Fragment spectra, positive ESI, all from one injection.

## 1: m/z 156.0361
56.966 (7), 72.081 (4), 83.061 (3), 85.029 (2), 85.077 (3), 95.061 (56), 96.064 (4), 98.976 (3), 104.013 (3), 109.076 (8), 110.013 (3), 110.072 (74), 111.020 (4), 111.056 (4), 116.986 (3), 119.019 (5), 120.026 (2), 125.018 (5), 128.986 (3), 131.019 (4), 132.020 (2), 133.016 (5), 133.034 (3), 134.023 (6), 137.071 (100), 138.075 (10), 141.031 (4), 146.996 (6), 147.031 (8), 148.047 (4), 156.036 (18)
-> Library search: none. No confident formula. Small ions: 95.061 C5H7N2+. Retention time: 0.3 min.

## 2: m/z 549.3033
70.066 (12, C4H8N+), 84.081 (19, C5H10N+), 86.097 (3), 129.102 (100, C6H13N2O+), 132.102 (3), 136.075 (10, C8H10NO+), 142.837 (2), 169.957 (2), 187.108 (17, C8H15N2O3+), 200.140 (9, C9H18N3O2+), 207.113 (7, C11H15N2O2+), 221.078 (2), 253.039 (2), 281.107 (2), 315.203 (2), 363.202 (4, C18H27N4O4+), 481.713 (2), 549.300 (4, C26H41N6O7+ (precursor))
-> Tentatively CC(NC(=O)C1CCCN1C(=O)C(CCCCN)NC(=O)C(C)NC(=O)C(N)Cc1ccc(O)cc1)C(=O)O or a related isomer (C26H40N6O7, [M+H]+). Retention time: 0.4 min.
Candidates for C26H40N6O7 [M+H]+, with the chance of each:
CC(NC(=O)C1CCCN1C(=O)C(CCCCN)NC(=O)C(C)NC(=O)C(N)Cc1ccc(O)cc1)C(=O)O 55%
something else 45%

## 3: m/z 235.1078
52.976 (2), 54.015 (2), 72.081 (44, C4H10N+), 120.081 (58, C8H10N+), 120.907 (2), 121.065 (13, C8H9O+), 137.107 (5, C8H13N2+ (C4H2O3 lost)), 149.060 (39, C9H9O2+ (C3H6N2O lost)), 166.086 (78, C9H12NO2+ (C3H3NO lost)), 167.090 (6), 179.117 (3), 190.123 (4), 192.102 (3), 220.133 (100), 221.138 (5)
-> C12H15N2O3+; most likely C12H14N2O3 as [M+H]+. No structure assigned. A better scan would help confirm this. Retention time: 0.9 min.
Candidates, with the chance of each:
CYCLO(-PHE-SER), O=C1NC(Cc2ccccc2)C(=O)NC1CO as [M+H]+ 44%
Ser-phe, NC(CO)C(=O)NC(Cc1ccccc1)C(=O)O as [M+H-H2O]+ 4%
something else 52%

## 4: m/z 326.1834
71.922 (5), 84.081 (11, C5H10N+), 86.097 (31, C5H12N+), 107.979 (7), 110.072 (100, C5H8N3+), 166.061 (47, C7H8N3O2+), 178.134 (8, C10H16N3+), 195.087 (8, C8H11N4O2+), 213.098 (89, C8H13N4O3+), 223.154 (8), 234.124 (22, C12H16N3O2+ (C2H8N2O2 lost)), 244.246 (7), 251.150 (29, C12H19N4O2+ (C2H5NO2 lost)), 291.144 (9, C14H19N4O3+ (H2O + NH3 lost))
-> C14H24N5O4+; most likely C14H23N5O4 as [M+H]+. No structure assigned. Retention time: 2.2 min.
Candidates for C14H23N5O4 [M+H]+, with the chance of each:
CC(C)CC(N)C(=O)NC(Cc1cnc[nH]1)C(=O)NCC(=O)O 13%
CCC(C)C(N)C(=O)NC(Cc1cnc[nH]1)C(=O)NCC(=O)O 12%
something else 75%

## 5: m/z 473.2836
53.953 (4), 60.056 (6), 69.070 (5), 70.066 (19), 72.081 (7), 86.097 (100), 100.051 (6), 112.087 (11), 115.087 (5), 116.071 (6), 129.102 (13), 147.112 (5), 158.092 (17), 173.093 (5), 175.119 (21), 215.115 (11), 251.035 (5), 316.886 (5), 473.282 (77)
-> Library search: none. No confident formula. Small ions: 173.093 C7H13N2O3+, 158.092 C6H12N3O2+, 129.102 C6H13N2O+, 116.071 C5H10NO2+, 112.087 C5H10N3+, 86.097 C5H12N+, 72.081 C4H10N+, 70.066 C4H8N+, 69.070 C5H9+. Often a marker: 86.097 (leucine or isoleucine immonium), 70.066 (proline immonium); isomers are possible. Retention time: 2.5 min.

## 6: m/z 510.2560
60.045 (5, C2H6NO+), 70.066 (5, C4H8N+), 72.082 (7, C4H10N+), 84.081 (5, C5H10N+), 86.097 (23, C5H12N+), 120.081 (100, C8H10N+), 129.066 (6, C5H9N2O2+), 132.101 (8, C6H14NO2+), 140.973 (4), 147.077 (7, C5H11N2O3+), 151.087 (4, C8H11N2O+), 157.061 (15, C6H9N2O3+), 174.937 (4), 175.887 (5), 177.102 (40, C10H13N2O+), 205.098 (14, C11H13N2O2+), 214.082 (35, C8H12N3O4+), 232.093 (13, C8H14N3O5+), 279.170 (16, C15H23N2O3+), 351.166 (19, C16H23N4O5+), 379.160 (8, C17H23N4O6+)
-> Best ion formula, uncertain: C23H36N5O8+. Retention time: 3.0 min.
Candidates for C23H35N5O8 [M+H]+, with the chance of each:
CC(C)CC(NC(=O)C(CO)NC(=O)CNC(=O)C(Cc1ccccc1)NC(=O)C(N)CO)C(=O)O 13%
something else 87%

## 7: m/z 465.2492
70.066 (8, C4H8N+), 83.050 (4), 86.097 (99, C5H12N+), 97.065 (4), 120.081 (100, C8H10N+), 121.084 (5), 146.061 (6, C9H8NO+), 159.092 (8, C10H11N2+), 180.102 (7, C10H14NO2+), 188.071 (45, C11H10NO2+), 201.091 (4, C13H13O2+), 205.097 (26, C11H13N2O2+), 233.165 (72, C14H21N2O+), 234.166 (7), 261.159 (16, C15H21N2O2+), 383.852 (5)
-> C26H33N4O4+; most likely C26H32N4O4 as [M+H]+. No structure assigned. Retention time: 3.6 min.
Candidates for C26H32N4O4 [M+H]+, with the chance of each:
CCC(C)C(NC(=O)C(N)Cc1ccccc1)C(=O)NC(Cc1c[nH]c2ccccc12)C(=O)O 30%
CCC(C)C(N)C(=O)NC(Cc1ccccc1)C(=O)NC(Cc1c[nH]c2ccccc12)C(=O)O 5%
something else 65%

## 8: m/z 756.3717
63.884 (5), 86.097 (20, C5H12N+), 120.081 (26, C8H10N+), 130.066 (7, C9H8N+), 147.076 (17, C5H11N2O3+), 159.092 (100, C10H11N2+), 160.095 (9), 178.213 (8), 233.165 (25, C14H21N2O+), 260.106 (11, C18H14NO+), 261.159 (14, C15H21N2O2+), 265.249 (7), 293.109 (10, C9H17N4O7+), 305.128 (11, C19H17N2O2+), 310.136 (7, C9H20N5O7+), 322.155 (20, C19H20N3O2+), 447.240 (11), 604.322 (7)
-> Best ion formula, uncertain: C40H50N7O8+. Retention time: 3.6 min.

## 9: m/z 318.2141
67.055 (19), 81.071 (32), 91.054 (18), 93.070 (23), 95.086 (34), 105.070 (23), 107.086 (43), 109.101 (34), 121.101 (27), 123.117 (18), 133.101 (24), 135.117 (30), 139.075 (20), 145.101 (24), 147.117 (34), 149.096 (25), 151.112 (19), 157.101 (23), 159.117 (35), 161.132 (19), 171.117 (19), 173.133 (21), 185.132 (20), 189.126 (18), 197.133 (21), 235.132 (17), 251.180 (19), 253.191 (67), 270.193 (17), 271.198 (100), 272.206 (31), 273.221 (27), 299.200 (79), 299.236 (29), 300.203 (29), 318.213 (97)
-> Ion formula C20H29O3+; adduct and structure open. The selected precursor is its M+1 isotope peak. Retention time: 4.6 min.

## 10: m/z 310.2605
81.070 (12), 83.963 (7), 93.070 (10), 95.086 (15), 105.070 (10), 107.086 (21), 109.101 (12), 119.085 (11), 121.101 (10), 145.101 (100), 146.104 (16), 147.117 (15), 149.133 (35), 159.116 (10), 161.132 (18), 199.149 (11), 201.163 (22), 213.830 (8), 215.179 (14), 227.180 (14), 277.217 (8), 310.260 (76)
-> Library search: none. No confident formula. Small ions: 109.101 C8H13+, 107.086 C8H11+, 105.070 C8H9+, 95.086 C7H11+, 93.070 C7H9+, 81.070 C6H9+. Retention time: 6.4 min.

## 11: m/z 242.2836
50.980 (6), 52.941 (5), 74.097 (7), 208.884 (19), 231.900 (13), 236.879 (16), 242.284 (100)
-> Best ion formula, uncertain: C16H36N+. Retention time: 11.9 min.

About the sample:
Source: Rattus norvegicus
Instrument: Q Exactive
Preparation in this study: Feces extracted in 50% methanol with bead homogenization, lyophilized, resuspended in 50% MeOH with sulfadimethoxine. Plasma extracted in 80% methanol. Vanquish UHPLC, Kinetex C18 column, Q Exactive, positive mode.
Latitude and longitude as deposited: 42.06 N, 87.67 W
Treatment: prebiotic diet (GOS and polydextrose)
Extract: methanol-water methanol-water (1:1)
Time: time point 2
Method: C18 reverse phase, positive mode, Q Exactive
Material: feces
Strain: Sprague Dawley
Data set: ONR Primary - Stool and Plasma
Repository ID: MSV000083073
